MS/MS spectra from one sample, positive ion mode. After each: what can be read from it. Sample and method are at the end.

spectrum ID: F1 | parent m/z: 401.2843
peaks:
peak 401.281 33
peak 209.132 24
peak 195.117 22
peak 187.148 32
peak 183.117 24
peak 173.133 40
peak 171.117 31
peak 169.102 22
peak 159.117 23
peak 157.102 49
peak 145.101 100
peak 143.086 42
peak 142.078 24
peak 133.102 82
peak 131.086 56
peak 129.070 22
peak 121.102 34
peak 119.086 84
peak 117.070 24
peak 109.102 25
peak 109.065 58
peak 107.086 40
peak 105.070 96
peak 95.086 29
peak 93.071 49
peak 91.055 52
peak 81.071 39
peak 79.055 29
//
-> Formula candidates: C29H37O+ (77% of fragment height). Under C29H37O+: peaks explained: 209.132 C16H17+, 195.117 C15H15+, 187.148 C14H19+, 183.117 C14H15+, 173.133 C13H17+, 171.117 C13H15+, 169.102 C13H13+, 159.117 C12H15+, 157.102 C12H13+, 145.101 C11H13+, 143.086 C11H11+, 133.102 C10H13+, 131.086 C10H11+, 129.070 C10H9+, 121.102 C9H13+, 119.086 C9H11+, 117.070 C9H9+, 109.102 C8H13+, 109.065 C7H9O+, 107.086 C8H11+, 105.070 C8H9+, 95.086 C7H11+, 93.071 C7H9+, 91.055 C7H7+, 81.071 C6H9+, 79.055 C6H7+. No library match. CE 27.5.

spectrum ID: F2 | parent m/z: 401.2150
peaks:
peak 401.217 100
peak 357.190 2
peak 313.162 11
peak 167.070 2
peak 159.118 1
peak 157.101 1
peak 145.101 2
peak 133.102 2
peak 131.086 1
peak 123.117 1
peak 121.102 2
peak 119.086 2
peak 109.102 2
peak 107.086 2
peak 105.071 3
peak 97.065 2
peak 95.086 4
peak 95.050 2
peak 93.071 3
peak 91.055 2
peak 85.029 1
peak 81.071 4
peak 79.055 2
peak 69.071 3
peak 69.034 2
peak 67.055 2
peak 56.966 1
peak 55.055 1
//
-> Tentative composition C16H29N6O6+. This spectrum alone may not be enough to confirm it. (p = 0.51). CE 27.5.
Fragment ions: 401.217 C16H29N6O6+ (precursor); 313.162 C12H21N6O4+; 167.070 C9H11O3+; 159.118 C12H15+; 157.101 C12H13+; 145.101 C11H13+; 133.102 C10H13+; 131.086 C10H11+; 123.117 C9H15+; 121.102 C9H13+; 119.086 C9H11+; 109.102 C8H13+; 107.086 C8H11+; 105.071 C8H9+; 97.065 C6H9O+; 95.086 C7H11+; 95.050 C6H7O+; 93.071 C7H9+; 91.055 C7H7+; 85.029 C4H5O2+; 81.071 C6H9+; 79.055 C6H7+; 69.071 C5H9+; 69.034 C4H5O+; 67.055 C5H7+; 55.055 C4H7+

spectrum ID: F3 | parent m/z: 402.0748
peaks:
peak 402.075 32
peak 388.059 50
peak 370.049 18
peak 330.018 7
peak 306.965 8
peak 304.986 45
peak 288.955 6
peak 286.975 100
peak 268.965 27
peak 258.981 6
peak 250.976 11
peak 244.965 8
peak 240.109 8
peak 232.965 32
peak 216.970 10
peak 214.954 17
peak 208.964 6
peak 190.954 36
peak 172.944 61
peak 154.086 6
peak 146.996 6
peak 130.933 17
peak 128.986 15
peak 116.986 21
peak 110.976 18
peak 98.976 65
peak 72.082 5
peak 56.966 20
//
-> Likely inorganic or metal-containing ion. (p = 0.65). CE 27.5.

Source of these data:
Organism listed for the study: Amorpha fruticosa
MS platform: Q Exactive
Title: Reference metabolome of Amorpha fruticosa, several tissues, redundant spectra removed
